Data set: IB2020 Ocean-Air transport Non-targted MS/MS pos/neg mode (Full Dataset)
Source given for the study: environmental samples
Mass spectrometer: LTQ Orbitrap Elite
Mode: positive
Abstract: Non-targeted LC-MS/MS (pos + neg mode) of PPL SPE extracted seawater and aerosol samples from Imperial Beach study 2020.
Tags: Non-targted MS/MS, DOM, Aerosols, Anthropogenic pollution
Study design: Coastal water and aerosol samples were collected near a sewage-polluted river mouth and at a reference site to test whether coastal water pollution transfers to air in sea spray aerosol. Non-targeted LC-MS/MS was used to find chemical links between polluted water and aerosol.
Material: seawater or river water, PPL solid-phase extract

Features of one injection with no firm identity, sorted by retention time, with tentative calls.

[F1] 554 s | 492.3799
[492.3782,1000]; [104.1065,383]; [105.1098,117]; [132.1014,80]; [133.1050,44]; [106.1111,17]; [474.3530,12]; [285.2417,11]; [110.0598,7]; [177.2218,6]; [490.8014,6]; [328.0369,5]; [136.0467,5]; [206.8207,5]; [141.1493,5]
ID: Tentative composition C26H52NO7+. What was isolated is the M+2 isotope of that ion.

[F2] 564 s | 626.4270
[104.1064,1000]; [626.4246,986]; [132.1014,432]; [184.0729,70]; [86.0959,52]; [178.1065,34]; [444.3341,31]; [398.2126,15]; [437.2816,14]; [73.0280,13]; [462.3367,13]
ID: By mass alone: 132.1014 C6H14NO2+, 104.1064 C5H14NO+, 86.0959 C5H12N+. Often a marker: 104.1064 (choline); isomers are possible. No confident formula. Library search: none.

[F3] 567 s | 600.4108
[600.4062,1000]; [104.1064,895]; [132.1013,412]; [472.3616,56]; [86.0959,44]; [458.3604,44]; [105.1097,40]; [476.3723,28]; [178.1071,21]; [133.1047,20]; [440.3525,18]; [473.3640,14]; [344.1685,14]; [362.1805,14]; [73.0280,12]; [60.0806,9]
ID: Formula candidates: C32H58NO9+ (score 0.81, explains 83%). Under C32H58NO9+: peaks explained: 472.3616 C26H50NO6+, 458.3604 C29H48NO3+. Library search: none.

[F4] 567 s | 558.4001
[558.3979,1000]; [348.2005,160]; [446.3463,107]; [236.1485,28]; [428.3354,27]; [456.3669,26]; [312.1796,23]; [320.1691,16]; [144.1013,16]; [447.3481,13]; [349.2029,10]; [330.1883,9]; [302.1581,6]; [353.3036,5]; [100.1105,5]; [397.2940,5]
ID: Tentative composition C30H56NO8+. This ion alone may not settle the call.
Peaks: 144.1013: C7H14NO2+; 236.1485: C10H22NO5+; 312.1796: C16H26NO5+; 320.1691: C14H26NO7+; 348.2005: C16H30NO7+; 428.3354: C24H46NO5+; 446.3463: C24H48NO6+; 456.3669: C26H50NO5+; 558.3979: precursor

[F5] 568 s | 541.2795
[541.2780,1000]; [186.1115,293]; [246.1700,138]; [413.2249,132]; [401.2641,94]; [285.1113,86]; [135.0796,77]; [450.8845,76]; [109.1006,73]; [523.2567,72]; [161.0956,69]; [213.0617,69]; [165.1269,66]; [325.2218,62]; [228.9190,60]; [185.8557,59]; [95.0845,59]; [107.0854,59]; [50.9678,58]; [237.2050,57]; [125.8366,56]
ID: By mass alone: 165.1269 C11H17O+, 135.0796 C9H11O+, 109.1006 C8H13+, 107.0854 C8H11+. No confident formula. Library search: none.

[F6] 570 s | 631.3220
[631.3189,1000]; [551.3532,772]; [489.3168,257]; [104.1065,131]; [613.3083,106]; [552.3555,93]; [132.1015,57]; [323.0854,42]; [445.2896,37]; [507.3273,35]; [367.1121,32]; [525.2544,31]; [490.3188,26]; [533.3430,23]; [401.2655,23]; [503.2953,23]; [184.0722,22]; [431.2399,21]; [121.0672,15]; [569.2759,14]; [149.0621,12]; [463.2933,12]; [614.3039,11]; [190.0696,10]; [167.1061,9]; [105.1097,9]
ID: Neutral losses: H2O to 613.3083, HPO3 to 551.3532. By mass alone: 132.1015 C6H14NO2+, 104.1065 C5H14NO+. Often a marker: 104.1065 (choline); isomers are possible. No confident formula. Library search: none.

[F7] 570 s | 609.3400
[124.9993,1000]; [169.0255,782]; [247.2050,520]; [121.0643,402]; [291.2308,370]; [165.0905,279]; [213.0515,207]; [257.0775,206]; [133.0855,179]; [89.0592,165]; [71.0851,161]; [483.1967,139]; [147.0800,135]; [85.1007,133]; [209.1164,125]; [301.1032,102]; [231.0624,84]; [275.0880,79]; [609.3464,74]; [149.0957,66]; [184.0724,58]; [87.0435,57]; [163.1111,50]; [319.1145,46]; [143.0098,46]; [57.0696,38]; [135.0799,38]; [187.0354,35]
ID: By mass alone: 165.0905 C10H13O2+, 163.1111 C11H15O+, 149.0957 C10H13O+, 133.0855 C6H13O3+, 121.0643 C8H9O+, 89.0592 C4H9O2+, 87.0435 C4H7O2+, 85.1007 C6H13+, 71.0851 C5H11+. Often a marker: 133.0855 (polyethylene glycol unit), 89.0592 (polyethylene glycol unit); isomers are possible. Formula candidates: C29H54O11P+ (score 0.41, explains 100%); C34H50NaO8+ (score 0.16, explains 100%). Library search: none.

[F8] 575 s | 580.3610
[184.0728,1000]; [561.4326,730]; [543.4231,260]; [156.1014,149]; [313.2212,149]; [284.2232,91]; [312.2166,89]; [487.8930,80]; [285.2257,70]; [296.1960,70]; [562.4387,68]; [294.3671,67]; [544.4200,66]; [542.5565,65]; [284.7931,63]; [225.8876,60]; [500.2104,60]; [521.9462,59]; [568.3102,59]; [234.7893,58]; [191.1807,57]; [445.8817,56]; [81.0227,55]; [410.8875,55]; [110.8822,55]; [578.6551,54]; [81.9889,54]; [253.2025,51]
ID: Tentative composition C28H55NO9P+. Likely class: Glycerophospholipids.
Peaks: 156.1014: C8H14NO2+; 184.0728: C5H15NO4P+; 312.2166: C17H30NO4+

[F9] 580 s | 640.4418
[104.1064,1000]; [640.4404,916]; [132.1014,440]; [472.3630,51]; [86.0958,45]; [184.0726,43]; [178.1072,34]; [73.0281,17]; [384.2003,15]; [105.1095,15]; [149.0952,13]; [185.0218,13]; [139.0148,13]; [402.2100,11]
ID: By mass alone: 132.1014 C6H14NO2+, 104.1064 C5H14NO+. Often a marker: 104.1064 (choline); isomers are possible. No confident formula. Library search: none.

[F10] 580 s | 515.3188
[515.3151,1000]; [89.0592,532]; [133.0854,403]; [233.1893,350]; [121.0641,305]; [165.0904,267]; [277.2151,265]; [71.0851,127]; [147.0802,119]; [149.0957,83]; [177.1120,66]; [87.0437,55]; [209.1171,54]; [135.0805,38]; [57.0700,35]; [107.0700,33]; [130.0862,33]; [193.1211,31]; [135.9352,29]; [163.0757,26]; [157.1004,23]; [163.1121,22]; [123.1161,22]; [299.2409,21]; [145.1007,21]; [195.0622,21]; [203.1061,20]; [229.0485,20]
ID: By mass alone: 165.0904 C10H13O2+, 149.0957 C10H13O+, 133.0854 C6H13O3+, 121.0641 C8H9O+, 107.0700 C4H11O3+, 89.0592 C4H9O2+, 87.0437 C4H7O2+, 71.0851 C5H11+, 57.0700 C4H9+. Often a marker: 133.0854 (polyethylene glycol unit), 89.0592 (polyethylene glycol unit); isomers are possible. Formula candidates: C25H48NaO9+ (score 0.22, explains 82%). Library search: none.

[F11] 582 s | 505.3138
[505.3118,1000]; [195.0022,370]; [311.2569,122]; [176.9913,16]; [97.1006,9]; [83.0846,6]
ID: Tentative composition C22H50O10P+. This ion alone may not settle the call.

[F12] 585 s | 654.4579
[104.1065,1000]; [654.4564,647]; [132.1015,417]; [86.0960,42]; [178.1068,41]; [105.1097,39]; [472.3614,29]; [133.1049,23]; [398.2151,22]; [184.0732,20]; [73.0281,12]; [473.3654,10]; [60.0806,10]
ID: By mass alone: 132.1015 C6H14NO2+, 104.1065 C5H14NO+. Often a marker: 104.1065 (choline); isomers are possible. Formula candidates: C36H64NO9+ (score 0.79, explains 81%). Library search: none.

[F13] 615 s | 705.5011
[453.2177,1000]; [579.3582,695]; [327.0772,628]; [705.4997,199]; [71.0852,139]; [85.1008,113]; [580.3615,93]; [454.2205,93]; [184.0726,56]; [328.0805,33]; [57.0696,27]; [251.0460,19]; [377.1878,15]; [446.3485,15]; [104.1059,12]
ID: Tentative composition C45H70O4P+.
Peaks: 71.0852: C5H11+; 85.1008: C6H13+; 327.0772: C18H16O4P+; 453.2177: C27H34O4P+; 579.3582: C36H52O4P+; 705.4997: precursor
Structure candidates for C45H69O4P [M+H]+, most likely first: tris(2-nonylphenyl) phosphate, CCCCCCCCCc1ccccc1OP(=O)(Oc1ccccc1CCCCCCCCC)Oc1ccccc1CCCCCCCCC: 0.09; tris[2-(7-methyloctyl)phenyl] phosphate, CC(C)CCCCCCc1ccccc1OP(=O)(Oc1ccccc1CCCCCCC(C)C)Oc1ccccc1CCCCCCC(C)C: 0.07; tris(4-nonylphenyl) phosphate, CCCCCCCCCc1ccc(OP(=O)(Oc2ccc(CCCCCCCCC)cc2)Oc2ccc(CCCCCCCCC)cc2)cc1: 0.07; CCCCCCC(C)(C)c1ccc(OP(=O)(Oc2ccc(C(C)(C)CCCCCC)cc2)Oc2ccc(C(C)(C)CCCCCC)cc2)cc1 (in silico): 0.04; something else: 0.73

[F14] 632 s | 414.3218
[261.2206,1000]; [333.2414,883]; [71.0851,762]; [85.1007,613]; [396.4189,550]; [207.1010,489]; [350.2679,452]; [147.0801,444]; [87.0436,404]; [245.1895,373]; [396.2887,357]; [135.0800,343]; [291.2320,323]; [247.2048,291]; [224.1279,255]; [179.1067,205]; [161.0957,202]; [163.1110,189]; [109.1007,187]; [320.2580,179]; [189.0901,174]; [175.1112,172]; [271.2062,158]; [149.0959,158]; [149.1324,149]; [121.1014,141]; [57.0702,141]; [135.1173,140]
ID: Formula candidates: C23H44NO5+ (score 0.53, explains 64%). If right, neutral C23H43NO5, [M+H]+. Under C23H44NO5+: fragment formulas: 350.2679 C21H36NO3+, 333.2414 C21H33O3+, 320.2580 C20H34NO2+, 224.1279 C12H18NO3+, 207.1010 C12H15O3+, 189.0901 C12H13O2+, 179.1067 C11H15O2+, 175.1112 C12H15O+, 163.1110 C11H15O+, 161.0957 C11H13O+, 149.1324 C11H17+, 149.0959 C10H13O+, 147.0801 C10H11O+, 135.0800 C9H11O+, 121.1014 C9H13+, 109.1007 C8H13+, 87.0436 C4H7O2+, 85.1007 C6H13+, 71.0851 C5H11+, 57.0702 C4H9+. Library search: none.

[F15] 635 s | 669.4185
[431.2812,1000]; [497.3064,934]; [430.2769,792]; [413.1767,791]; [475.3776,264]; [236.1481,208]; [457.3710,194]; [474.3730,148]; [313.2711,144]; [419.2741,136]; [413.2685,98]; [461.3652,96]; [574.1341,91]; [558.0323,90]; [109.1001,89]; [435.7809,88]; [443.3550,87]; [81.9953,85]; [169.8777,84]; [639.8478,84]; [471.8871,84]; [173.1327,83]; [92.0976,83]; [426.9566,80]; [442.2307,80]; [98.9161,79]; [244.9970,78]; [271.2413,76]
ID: Ion formula C34H62NaO11+; adduct and structure open. A better scan would help confirm this.

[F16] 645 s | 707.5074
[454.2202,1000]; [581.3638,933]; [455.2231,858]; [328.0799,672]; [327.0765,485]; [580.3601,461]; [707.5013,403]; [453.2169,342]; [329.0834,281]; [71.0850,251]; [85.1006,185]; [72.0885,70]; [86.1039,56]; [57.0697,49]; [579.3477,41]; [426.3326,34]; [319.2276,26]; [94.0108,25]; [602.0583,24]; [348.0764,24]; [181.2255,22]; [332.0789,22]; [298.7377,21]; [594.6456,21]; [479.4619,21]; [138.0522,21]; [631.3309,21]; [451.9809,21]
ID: Tentative composition C45H70O4P+. What was isolated is the M+2 isotope of that ion.

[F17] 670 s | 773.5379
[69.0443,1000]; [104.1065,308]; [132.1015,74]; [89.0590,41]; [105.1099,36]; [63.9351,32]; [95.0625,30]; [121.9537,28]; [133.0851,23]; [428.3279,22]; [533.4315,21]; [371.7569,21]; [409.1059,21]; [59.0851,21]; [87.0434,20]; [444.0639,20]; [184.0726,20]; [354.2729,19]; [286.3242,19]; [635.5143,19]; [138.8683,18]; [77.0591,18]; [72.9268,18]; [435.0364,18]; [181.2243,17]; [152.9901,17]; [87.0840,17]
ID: By mass alone: 132.1015 C6H14NO2+, 104.1065 C5H14NO+, 69.0443 C3H5N2+. Often a marker: 104.1065 (choline); isomers are possible. No confident formula. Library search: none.

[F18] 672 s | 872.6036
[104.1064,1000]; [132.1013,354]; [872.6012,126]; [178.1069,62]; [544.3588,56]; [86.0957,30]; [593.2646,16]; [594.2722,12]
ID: Tentative composition C54H82NO8+.
Peaks: 104.1064: C5H14NO+; 132.1013: C6H14NO2+; 178.1069: C7H16NO4+; 872.6012: precursor

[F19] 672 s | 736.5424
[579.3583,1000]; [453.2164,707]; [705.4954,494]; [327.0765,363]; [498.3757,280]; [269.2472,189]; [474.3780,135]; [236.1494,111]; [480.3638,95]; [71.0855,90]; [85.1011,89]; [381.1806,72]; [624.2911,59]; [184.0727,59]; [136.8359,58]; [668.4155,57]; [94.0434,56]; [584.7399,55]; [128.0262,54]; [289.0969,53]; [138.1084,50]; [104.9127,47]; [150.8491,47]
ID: Tentative composition C46H75NO4P+. This ion alone may not settle the call.
Peaks: 71.0855: C5H11+; 85.1011: C6H13+; 184.0727: C5H15NO4P+; 289.0969: C16H18O3P+; 327.0765: C18H16O4P+; 453.2164: C27H34O4P+; 579.3583: C36H52O4P+; 705.4954: C45H70O4P+
